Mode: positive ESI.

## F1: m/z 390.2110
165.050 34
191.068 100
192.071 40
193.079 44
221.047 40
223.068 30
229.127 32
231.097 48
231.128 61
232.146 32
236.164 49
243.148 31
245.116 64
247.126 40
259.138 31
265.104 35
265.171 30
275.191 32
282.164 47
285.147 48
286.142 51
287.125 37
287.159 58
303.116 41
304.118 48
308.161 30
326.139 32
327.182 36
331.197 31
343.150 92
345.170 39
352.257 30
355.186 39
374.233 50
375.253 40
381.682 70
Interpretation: Tentative composition C22H32NO3S+. Another ion of the same compound would help confirm this. Eluted at 219 s.

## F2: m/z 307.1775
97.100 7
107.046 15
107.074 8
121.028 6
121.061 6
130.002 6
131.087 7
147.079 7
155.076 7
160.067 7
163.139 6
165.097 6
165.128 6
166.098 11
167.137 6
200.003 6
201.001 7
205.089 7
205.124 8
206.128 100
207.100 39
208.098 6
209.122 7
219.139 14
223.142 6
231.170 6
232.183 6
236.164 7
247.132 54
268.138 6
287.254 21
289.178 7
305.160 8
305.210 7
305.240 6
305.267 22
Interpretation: Tentative composition C15H23N4O3+. The call may need more than this one scan. Eluted at 276 s.
Fragment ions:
  97.100 C7H13+
  107.046 C2H7N2O3+
  121.028 C7H5O2+ (C8H18N4O lost)
  121.061 C3H9N2O3+ (C12H14N2 lost)
  131.087 C10H11+ (C5H12N4O3 lost)
  165.097 C4H13N4O3+ (C11H10 lost)
  165.128 C11H17O+ (C4H6N4O2 lost)
  166.098 C8H12N3O+ (C7H11NO2 lost)
  205.124 C13H17O2+ (C2H6N4O lost)
  206.128 C11H16N3O+ (C4H7NO2 lost)
  208.098 C11H14NO3+ (C4H9N3 lost)
  223.142 C12H19N2O2+ (C3H4N2O lost)
  232.183 C14H22N3+ (CHNO3 lost)
  236.164 C14H22NO2+ (CHN3O lost)

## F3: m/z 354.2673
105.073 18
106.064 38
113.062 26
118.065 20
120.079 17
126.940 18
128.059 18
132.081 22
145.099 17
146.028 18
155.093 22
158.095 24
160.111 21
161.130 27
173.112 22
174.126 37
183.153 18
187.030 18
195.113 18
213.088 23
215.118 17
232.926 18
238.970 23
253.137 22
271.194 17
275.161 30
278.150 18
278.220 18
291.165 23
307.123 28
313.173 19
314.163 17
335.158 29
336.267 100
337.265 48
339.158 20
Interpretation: Tentative composition C20H36NO4+. This scan alone may not settle the call. Eluted at 310 s.

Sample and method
Sample origin: Cyanobacteria
Mass spectrometer: maXis
Preparation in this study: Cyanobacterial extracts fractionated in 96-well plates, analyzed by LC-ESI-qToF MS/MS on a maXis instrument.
Sample metadata: method: LC-ESI-qToF MS/MS, maXis
Project: Cyanobacteria
